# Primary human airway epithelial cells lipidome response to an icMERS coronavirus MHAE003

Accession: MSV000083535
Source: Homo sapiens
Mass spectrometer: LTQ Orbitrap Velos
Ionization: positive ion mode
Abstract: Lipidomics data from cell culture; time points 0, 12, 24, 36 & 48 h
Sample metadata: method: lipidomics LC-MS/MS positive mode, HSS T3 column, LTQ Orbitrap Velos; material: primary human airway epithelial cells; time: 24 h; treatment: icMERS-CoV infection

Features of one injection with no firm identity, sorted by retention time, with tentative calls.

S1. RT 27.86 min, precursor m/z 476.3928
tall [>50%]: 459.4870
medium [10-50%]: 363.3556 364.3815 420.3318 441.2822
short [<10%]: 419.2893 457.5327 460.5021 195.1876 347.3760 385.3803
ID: Ion formula probably C26H54NO6+. This scan alone may not settle the call. Some main peaks are unassigned, so the spectrum may be mixed.

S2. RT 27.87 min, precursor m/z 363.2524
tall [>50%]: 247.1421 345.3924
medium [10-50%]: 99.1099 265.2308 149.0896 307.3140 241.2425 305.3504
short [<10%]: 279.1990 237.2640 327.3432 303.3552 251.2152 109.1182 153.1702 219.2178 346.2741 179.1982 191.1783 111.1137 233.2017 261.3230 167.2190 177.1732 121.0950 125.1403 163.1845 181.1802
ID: Ion formula C22H35O4+; adduct and structure open. This scan alone may not settle the call. Some main peaks are unassigned, so the spectrum may be mixed.

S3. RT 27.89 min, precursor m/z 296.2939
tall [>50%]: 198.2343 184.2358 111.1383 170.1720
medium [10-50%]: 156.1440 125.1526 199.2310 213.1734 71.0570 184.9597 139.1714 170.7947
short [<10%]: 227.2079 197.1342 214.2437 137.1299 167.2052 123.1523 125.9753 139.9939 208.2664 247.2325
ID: Ion formula probably C19H38NO+. Some main peaks are unassigned, so the spectrum may be mixed.

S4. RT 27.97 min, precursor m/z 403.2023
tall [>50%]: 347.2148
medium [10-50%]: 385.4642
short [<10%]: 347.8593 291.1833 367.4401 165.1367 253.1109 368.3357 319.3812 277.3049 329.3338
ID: Ion formula probably C23H32O4P+. This scan alone may not settle the call. Confidence 0.69.
Candidates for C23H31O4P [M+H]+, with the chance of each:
- 13% Cc1cc2c(c(C(C)(C)C)c1)OP(=O)(O)Oc1c(cc(C)cc1C(C)(C)C)C2
- 87% none of these

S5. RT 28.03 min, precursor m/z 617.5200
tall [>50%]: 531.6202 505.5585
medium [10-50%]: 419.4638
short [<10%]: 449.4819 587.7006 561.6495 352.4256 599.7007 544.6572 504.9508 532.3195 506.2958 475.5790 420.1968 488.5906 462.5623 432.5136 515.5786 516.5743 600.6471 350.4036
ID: Reads as inorganic or metal-containing ion. This scan alone may not settle the call. Confidence 0.78.

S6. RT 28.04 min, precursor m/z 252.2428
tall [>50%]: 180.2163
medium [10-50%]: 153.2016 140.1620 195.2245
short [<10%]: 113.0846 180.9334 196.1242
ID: Ion formula C15H30N3+; adduct and structure open. This scan alone may not settle the call. Some main peaks are unassigned, so the spectrum may be mixed.

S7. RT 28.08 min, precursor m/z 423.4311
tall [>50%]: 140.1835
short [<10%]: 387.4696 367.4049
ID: Ion formula probably C27H55N2O+. This scan alone may not settle the call. Some main peaks are unassigned, so the spectrum may be mixed.

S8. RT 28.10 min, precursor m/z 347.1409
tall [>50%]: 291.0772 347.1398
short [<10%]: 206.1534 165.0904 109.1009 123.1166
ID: Ion formula probably C19H24O4P+. May be an in-source fragment. Confidence 0.60.
Assigned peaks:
- m/z 291.0772 C15H16O4P+ (C4H8 lost)
- m/z 347.1398 precursor

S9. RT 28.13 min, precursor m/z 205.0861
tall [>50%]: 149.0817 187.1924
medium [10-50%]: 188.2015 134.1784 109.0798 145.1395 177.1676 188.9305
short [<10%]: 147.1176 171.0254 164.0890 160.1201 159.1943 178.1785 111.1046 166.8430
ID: Ion formula probably C12H13O3+. This scan alone may not settle the call. Some main peaks are unassigned, so the spectrum may be mixed.

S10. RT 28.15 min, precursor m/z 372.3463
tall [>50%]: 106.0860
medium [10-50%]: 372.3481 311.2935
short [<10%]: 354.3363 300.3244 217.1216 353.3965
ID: Likely N,N-bis(2-hydroxyethyl)octadecanamide, CCCCCCCCCCCCCCCCCC(=O)N(CCO)CCO or a close isomer (C22H45NO3, [M+H]+). Likely class: Fatty Acyls. Confidence 0.71.
Assigned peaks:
- m/z 106.0860 C4H12NO2+
- m/z 311.2935 C20H39O2+ (C2H7NO lost)
- m/z 354.3363 C22H44NO2+ (H2O lost)
- m/z 372.3481 precursor
Candidates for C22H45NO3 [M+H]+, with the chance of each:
- 71% N,N-bis(2-hydroxyethyl)octadecanamide, CCCCCCCCCCCCCCCCCC(=O)N(CCO)CCO
- 29% none of these

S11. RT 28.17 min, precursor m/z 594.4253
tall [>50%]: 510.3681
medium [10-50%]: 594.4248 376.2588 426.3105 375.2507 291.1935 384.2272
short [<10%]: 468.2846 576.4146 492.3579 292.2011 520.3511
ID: Formula candidates: C34H61NO5P+ (100% of fragment height).

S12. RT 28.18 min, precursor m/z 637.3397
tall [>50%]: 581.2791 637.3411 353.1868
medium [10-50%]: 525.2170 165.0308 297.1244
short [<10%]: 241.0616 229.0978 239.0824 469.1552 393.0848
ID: Precursor loses C4H8 to 581.2791. Formula candidates: C34H55O7P2+ (97% of fragment height).

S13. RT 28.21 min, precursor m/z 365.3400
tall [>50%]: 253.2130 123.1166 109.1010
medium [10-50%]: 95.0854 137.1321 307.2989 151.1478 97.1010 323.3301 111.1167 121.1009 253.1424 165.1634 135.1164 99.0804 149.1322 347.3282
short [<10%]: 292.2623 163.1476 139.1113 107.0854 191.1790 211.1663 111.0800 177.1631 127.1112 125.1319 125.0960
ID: C24H45O2+; most likely C24H44O2 as [M+H]+. No structure assigned. Confidence 0.80.
Assigned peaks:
- m/z 95.0854 C7H11+
- m/z 97.1010 C7H13+
- m/z 99.0804 C6H11O+
- m/z 107.0854 C8H11+
- m/z 109.1010 C8H13+
- m/z 111.0800 C7H11O+
- m/z 111.1167 C8H15+
- m/z 121.1009 C9H13+
- m/z 123.1166 C9H15+
- m/z 125.0960 C8H13O+
- m/z 125.1319 C9H17+
- m/z 127.1112 C8H15O+
- m/z 135.1164 C10H15+
- m/z 137.1321 C10H17+
- m/z 139.1113 C9H15O+
- m/z 149.1322 C11H17+
- m/z 151.1478 C11H19+
- m/z 163.1476 C12H19+
- m/z 165.1634 C12H21+
- m/z 177.1631 C13H21+ (C11H24O2 lost)
- m/z 191.1790 C14H23+ (C10H22O2 lost)
- m/z 307.2989 C21H39O+ (C3H6O lost)
- m/z 323.3301 C22H43O+ (C2H2O lost)
- m/z 347.3282 C24H43O+ (H2O lost)

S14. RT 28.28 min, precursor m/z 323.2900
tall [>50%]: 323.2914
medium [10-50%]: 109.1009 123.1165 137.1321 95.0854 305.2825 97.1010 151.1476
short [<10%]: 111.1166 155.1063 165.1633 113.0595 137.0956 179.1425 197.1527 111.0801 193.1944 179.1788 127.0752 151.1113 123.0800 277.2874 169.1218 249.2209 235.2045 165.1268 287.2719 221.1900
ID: Ion formula probably C21H39O2+. Confidence 0.78.
Assigned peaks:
- m/z 95.0854 C7H11+
- m/z 97.1010 C7H13+
- m/z 109.1009 C8H13+
- m/z 111.0801 C7H11O+
- m/z 111.1166 C8H15+
- m/z 113.0595 C6H9O2+
- m/z 123.0800 C8H11O+
- m/z 123.1165 C9H15+
- m/z 127.0752 C7H11O2+ (C14H28 lost)
- m/z 137.0956 C9H13O+ (C12H26O lost)
- m/z 137.1321 C10H17+ (C11H22O2 lost)
- m/z 151.1113 C10H15O+ (C11H24O lost)
- m/z 151.1476 C11H19+ (C10H20O2 lost)
- m/z 155.1063 C9H15O2+ (C12H24 lost)
- m/z 165.1268 C11H17O+ (C10H22O lost)
- m/z 165.1633 C12H21+ (C9H18O2 lost)
- m/z 169.1218 C10H17O2+ (C11H22 lost)
- m/z 179.1425 C12H19O+ (C9H20O lost)
- m/z 179.1788 C13H23+ (C8H16O2 lost)
- m/z 193.1944 C14H25+ (C7H14O2 lost)
- m/z 197.1527 C12H21O2+ (C9H18 lost)
- m/z 221.1900 C15H25O+ (C6H14O lost)
- m/z 235.2045 C16H27O+ (C5H12O lost)
- m/z 249.2209 C17H29O+ (C4H10O lost)
- m/z 277.2874 C20H37+ (CH2O2 lost)
- m/z 287.2719 C21H35+ (2 H2O lost)
- m/z 305.2825 C21H37O+ (H2O lost)
- m/z 323.2914 precursor

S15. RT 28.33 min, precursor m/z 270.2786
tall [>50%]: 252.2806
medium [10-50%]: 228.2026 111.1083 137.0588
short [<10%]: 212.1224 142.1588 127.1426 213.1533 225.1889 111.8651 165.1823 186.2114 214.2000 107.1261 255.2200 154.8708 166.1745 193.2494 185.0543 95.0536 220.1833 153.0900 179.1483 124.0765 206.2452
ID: Ion formula probably C17H36NO+. Some main peaks are unassigned, so the spectrum may be mixed.

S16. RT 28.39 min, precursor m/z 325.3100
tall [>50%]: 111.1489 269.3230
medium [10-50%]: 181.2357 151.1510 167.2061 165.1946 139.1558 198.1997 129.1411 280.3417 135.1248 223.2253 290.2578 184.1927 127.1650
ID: Ion formula C21H41O2+; adduct and structure open. This scan alone may not settle the call. Some main peaks are unassigned, so the spectrum may be mixed.

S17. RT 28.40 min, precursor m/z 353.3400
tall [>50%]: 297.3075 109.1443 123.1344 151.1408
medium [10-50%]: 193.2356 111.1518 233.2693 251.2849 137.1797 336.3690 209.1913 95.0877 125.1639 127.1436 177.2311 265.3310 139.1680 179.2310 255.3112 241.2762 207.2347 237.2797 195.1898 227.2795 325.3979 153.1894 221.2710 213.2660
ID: Ion formula C23H45O2+; adduct and structure open. This scan alone may not settle the call. Some main peaks are unassigned, so the spectrum may be mixed.

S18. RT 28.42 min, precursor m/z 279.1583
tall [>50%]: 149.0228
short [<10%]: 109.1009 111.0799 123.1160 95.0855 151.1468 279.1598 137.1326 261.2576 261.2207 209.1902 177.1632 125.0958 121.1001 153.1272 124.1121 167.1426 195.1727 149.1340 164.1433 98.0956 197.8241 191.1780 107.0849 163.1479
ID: [M+H]+ of C16H22O4; a weak lead is Dibutyl phthalate, CCCCOC(=O)c1ccccc1C(=O)OCCCC or something close to it. Confidence 0.51.
Assigned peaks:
- m/z 149.0228 C8H5O3+ (C8H18O lost)
- m/z 279.1598 precursor
Candidates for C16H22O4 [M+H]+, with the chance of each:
- 51% Dibutyl phthalate, CCCCOC(=O)c1ccccc1C(=O)OCCCC
- 7% Diisobutyl phthalate, CC(C)COC(=O)c1ccccc1C(=O)OCC(C)C
- 5% MEHP, CCCCC(CC)COC(=O)c1ccccc1C(=O)O
- 37% none of these

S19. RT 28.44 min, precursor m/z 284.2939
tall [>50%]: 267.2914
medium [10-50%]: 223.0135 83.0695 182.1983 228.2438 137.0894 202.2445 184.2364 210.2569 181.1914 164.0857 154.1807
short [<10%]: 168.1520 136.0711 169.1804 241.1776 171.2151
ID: Ion formula C18H38NO+; adduct and structure open. Some main peaks are unassigned, so the spectrum may be mixed.
